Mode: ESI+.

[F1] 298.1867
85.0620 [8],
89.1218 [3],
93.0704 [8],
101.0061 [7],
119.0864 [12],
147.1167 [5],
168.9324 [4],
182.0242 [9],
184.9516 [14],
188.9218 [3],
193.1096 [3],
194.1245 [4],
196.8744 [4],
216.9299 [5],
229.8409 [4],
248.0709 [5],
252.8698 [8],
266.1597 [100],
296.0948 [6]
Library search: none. Formula: undetermined. Mass differences fit CH4O to 266.1597. Retention time: 13.3 min.

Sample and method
Organism or sample type: Mus musculus
Instrument: 6545 Q-TOF LC/MS
Preparation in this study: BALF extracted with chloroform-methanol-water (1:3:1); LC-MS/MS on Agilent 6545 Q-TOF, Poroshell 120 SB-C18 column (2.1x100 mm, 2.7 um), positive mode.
Sample: material: bronchoalveolar lavage fluid; health: ARDS model; extract: chloroform-methanol-water (1:3:1); latitude and longitude as deposited: 40.00 N, 83.02 W; treatment: LPS ARDS plus IL4 engineered EVs
Data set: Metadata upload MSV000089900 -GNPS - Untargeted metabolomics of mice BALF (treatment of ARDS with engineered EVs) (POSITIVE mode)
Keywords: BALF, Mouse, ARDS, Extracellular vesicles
